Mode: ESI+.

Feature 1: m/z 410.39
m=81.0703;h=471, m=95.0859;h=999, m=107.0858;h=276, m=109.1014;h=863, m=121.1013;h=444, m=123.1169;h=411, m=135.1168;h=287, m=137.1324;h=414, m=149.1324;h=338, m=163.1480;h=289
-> Small ions: 137.1324 C10H17+, 123.1169 C9H15+, 109.1014 C8H13+, 95.0859 C7H11+, 81.0703 C6H9+. tR 452 s.

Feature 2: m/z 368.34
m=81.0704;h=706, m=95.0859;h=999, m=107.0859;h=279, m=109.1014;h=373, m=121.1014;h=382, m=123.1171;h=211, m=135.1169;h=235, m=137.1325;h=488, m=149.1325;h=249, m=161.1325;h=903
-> Small ions: 161.1325 C12H17+, 137.1325 C10H17+, 109.1014 C8H13+, 95.0859 C7H11+, 81.0704 C6H9+. tR 459 s.

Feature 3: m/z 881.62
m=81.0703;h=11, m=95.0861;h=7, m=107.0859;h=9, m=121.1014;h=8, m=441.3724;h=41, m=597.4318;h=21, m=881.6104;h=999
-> Small ions: 107.0859 C8H11+, 95.0861 C7H11+, 81.0703 C6H9+. tR 495 s.

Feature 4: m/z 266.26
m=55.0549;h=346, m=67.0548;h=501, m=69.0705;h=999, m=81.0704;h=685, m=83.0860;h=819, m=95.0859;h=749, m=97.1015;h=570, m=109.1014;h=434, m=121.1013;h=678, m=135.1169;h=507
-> Small ions: 97.1015 C7H13+, 95.0859 C7H11+, 83.0860 C6H11+, 81.0704 C6H9+, 69.0705 C5H9+. tR 451 s.

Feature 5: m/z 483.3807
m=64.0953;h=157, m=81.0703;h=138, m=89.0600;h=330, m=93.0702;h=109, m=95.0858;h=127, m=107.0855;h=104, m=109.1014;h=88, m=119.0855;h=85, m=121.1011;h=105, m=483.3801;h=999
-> Small ions: 107.0855 C8H11+, 95.0858 C7H11+, 93.0702 C7H9+, 89.0600 C4H9O2+, 81.0703 C6H9+. Often a marker: 89.0600 (polyethylene glycol unit); isomers are possible. tR 465 s.

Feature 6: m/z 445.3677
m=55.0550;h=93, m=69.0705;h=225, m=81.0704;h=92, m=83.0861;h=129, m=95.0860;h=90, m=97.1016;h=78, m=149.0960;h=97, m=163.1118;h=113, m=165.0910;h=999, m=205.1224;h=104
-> Small ions: 163.1118 C11H15O+, 149.0960 C10H13O+, 95.0860 C7H11+, 83.0861 C6H11+, 81.0704 C6H9+. tR 453 s.

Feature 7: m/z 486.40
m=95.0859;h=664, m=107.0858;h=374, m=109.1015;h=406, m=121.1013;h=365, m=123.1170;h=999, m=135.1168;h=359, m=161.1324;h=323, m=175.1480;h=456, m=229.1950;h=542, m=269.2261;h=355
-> Small ions: 135.1168 C10H15+, 123.1170 C9H15+, 109.1015 C8H13+, 107.0858 C8H11+, 95.0859 C7H11+. tR 458 s.

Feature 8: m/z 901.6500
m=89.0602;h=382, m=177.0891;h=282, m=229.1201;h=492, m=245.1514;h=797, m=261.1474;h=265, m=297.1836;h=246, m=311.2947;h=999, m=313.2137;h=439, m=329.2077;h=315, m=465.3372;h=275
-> Small ions: 89.0602 C4H9O2+. Often a marker: 89.0602 (polyethylene glycol unit); isomers are possible. tR 494 s.

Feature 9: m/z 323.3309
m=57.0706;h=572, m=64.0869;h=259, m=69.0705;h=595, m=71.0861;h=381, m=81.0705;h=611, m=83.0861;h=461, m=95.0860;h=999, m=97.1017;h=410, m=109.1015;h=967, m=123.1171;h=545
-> Small ions: 123.1171 C9H15+, 109.1015 C8H13+, 95.0860 C7H11+, 83.0861 C6H11+, 81.0705 C6H9+. tR 492 s.

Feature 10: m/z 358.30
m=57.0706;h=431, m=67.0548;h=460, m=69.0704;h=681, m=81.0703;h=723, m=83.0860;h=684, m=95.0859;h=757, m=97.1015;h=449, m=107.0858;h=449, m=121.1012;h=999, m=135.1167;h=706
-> Small ions: 135.1167 C10H15+, 95.0859 C7H11+, 83.0860 C6H11+, 81.0703 C6H9+, 69.0704 C5H9+. tR 450 s.

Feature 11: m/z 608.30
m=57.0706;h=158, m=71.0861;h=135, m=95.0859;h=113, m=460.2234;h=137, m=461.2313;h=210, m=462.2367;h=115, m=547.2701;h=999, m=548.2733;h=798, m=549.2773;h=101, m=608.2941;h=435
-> Small ions: 95.0859 C7H11+, 71.0861 C5H11+. tR 485 s.

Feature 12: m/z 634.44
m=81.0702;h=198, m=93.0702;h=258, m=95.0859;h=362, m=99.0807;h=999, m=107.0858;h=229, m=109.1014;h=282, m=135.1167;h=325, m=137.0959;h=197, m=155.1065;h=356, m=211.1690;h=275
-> Small ions: 155.1065 C9H15O2+, 135.1167 C10H15+, 109.1014 C8H13+, 99.0807 C6H11O+, 95.0859 C7H11+. tR 446 s.

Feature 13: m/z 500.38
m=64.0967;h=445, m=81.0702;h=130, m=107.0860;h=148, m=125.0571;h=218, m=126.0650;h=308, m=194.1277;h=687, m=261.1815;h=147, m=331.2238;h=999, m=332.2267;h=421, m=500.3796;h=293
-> Small ions: 107.0860 C8H11+, 81.0702 C6H9+. tR 447 s.

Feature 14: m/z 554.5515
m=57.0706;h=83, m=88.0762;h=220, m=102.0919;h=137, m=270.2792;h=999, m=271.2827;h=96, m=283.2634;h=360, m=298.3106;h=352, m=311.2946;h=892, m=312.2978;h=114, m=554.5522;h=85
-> Small ions: 102.0919 C5H12NO+, 88.0762 C4H10NO+. tR 465 s.

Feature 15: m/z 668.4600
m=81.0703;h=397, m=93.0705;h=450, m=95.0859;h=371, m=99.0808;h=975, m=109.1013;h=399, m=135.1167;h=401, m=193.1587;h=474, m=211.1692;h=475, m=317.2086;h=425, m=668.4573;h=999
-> Ion formula probably C39H64NaO7+. What was isolated is the M+1 isotope of that ion. Estimated probability 0.53. tR 447 s.

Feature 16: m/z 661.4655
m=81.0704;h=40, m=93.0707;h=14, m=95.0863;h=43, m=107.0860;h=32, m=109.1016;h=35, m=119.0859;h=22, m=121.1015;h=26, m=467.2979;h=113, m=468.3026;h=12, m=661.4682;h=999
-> Small ions: 119.0859 C9H11+, 109.1016 C8H13+, 107.0860 C8H11+, 81.0704 C6H9+. tR 466 s.

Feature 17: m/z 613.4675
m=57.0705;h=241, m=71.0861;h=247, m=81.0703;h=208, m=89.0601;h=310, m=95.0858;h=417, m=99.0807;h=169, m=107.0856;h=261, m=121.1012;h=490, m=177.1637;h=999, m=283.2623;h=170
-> Small ions: 107.0856 C8H11+, 95.0858 C7H11+, 89.0601 C4H9O2+, 81.0703 C6H9+, 71.0861 C5H11+. Often a marker: 89.0601 (polyethylene glycol unit); isomers are possible. tR 462 s.

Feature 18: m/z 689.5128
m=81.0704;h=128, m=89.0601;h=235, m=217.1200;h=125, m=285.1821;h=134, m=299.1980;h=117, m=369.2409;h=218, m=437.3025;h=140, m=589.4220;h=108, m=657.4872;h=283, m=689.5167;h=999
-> Small ions: 89.0601 C4H9O2+, 81.0704 C6H9+. Often a marker: 89.0601 (polyethylene glycol unit); isomers are possible. tR 474 s.

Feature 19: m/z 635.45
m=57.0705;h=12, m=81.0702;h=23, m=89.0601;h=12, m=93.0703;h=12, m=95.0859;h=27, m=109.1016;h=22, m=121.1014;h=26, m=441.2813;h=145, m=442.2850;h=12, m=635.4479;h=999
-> Small ions: 109.1016 C8H13+, 95.0859 C7H11+, 93.0703 C7H9+, 89.0601 C4H9O2+, 81.0702 C6H9+. tR 462 s.

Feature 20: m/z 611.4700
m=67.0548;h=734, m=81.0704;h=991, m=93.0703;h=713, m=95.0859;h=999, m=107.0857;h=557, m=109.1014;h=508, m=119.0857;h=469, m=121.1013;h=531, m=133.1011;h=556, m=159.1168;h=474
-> Small ions: 133.1011 C10H13+, 107.0857 C8H11+, 95.0859 C7H11+, 93.0703 C7H9+, 81.0704 C6H9+. tR 447 s.

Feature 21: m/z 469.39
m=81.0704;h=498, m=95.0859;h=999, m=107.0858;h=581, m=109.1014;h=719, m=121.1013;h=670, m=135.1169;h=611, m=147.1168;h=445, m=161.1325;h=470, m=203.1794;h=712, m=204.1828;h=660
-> Small ions: 135.1169 C10H15+, 109.1014 C8H13+, 107.0858 C8H11+, 95.0859 C7H11+, 81.0704 C6H9+. tR 459 s.

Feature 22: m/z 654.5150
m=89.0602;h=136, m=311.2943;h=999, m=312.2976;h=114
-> Small ions: 89.0602 C4H9O2+. tR 498 s.

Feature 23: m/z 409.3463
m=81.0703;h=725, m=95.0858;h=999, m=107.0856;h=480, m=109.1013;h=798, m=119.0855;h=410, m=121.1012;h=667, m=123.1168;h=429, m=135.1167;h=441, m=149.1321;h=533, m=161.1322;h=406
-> Small ions: 135.1167 C10H15+, 109.1013 C8H13+, 107.0856 C8H11+, 95.0858 C7H11+, 81.0703 C6H9+. tR 455 s.

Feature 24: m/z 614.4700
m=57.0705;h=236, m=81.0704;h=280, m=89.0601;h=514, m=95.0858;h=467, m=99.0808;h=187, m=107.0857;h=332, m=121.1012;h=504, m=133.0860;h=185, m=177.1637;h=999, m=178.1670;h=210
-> Small ions: 107.0857 C8H11+, 99.0808 C6H11O+, 95.0858 C7H11+, 89.0601 C4H9O2+, 81.0704 C6H9+. Often a marker: 89.0601 (polyethylene glycol unit); isomers are possible. tR 463 s.

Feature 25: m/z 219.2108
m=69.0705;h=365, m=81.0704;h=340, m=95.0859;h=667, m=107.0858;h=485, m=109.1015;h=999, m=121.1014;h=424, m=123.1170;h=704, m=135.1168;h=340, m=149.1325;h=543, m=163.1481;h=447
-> Small ions: 149.1325 C11H17+, 123.1170 C9H15+, 109.1015 C8H13+, 107.0858 C8H11+, 95.0859 C7H11+. tR 452 s.

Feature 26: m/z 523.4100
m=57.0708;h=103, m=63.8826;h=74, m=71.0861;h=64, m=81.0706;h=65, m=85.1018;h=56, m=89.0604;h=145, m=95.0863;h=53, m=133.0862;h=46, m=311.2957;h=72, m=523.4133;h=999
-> Small ions: 133.0862 C6H13O3+, 85.1018 C6H13+, 71.0861 C5H11+. Often a marker: 133.0862 (polyethylene glycol unit); isomers are possible. tR 481 s.

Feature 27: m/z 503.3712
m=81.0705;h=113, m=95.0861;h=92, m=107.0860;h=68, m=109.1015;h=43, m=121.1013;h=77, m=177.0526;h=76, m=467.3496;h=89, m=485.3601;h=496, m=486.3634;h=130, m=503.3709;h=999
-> Small ions: 109.1015 C8H13+, 107.0860 C8H11+, 95.0861 C7H11+. tR 475 s.

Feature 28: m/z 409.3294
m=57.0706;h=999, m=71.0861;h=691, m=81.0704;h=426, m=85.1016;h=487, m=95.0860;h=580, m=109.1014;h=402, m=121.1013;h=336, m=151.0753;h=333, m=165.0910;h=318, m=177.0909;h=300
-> Small ions: 109.1014 C8H13+, 95.0860 C7H11+, 85.1016 C6H13+, 81.0704 C6H9+, 71.0861 C5H11+. tR 479 s.

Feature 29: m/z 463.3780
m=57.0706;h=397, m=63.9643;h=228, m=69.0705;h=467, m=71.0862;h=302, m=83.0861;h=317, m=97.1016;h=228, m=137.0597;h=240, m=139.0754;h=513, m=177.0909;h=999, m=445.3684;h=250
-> Small ions: 97.1016 C7H13+, 83.0861 C6H11+. tR 475 s.

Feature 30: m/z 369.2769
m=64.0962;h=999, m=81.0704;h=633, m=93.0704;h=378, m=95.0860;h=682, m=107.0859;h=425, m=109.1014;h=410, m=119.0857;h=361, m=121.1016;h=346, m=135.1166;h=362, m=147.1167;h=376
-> Small ions: 109.1014 C8H13+, 107.0859 C8H11+, 95.0860 C7H11+, 93.0704 C7H9+, 81.0704 C6H9+. tR 451 s.

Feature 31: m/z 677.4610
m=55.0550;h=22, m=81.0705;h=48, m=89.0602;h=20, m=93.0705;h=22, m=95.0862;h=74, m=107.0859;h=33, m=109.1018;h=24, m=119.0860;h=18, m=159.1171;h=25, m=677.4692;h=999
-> Small ions: 159.1171 C12H15+, 109.1018 C8H13+, 107.0859 C8H11+, 95.0862 C7H11+, 93.0705 C7H9+. tR 489 s.

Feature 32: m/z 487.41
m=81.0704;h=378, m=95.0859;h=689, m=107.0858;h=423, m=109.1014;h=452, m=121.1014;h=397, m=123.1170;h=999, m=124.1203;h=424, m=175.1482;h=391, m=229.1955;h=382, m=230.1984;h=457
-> Small ions: 123.1170 C9H15+, 109.1014 C8H13+, 107.0858 C8H11+, 95.0859 C7H11+, 81.0704 C6H9+. tR 459 s.

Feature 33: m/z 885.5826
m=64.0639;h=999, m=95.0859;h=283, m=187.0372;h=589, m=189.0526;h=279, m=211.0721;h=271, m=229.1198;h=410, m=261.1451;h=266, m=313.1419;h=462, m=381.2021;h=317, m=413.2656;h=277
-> Small ions: 95.0859 C7H11+. tR 465 s.

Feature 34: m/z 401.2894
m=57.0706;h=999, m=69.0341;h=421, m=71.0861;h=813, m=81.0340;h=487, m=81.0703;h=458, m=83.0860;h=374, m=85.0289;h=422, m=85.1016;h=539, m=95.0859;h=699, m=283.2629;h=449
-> Small ions: 95.0859 C7H11+, 85.1016 C6H13+, 81.0703 C6H9+, 81.0340 C5H5O+, 71.0861 C5H11+. tR 463 s.

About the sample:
Source: Euphorbiaceae
Acquired on: Q-Exactive Plus
Preparation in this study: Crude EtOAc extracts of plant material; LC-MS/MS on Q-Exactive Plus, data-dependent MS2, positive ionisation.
Setting: New Caledonia
Material: plant crude extract
Extract: ethyl acetate
Method: Q-Exactive Plus, ddMS2, positive mode
Title: New Caledonian Euphorbiaceae part2
Accession: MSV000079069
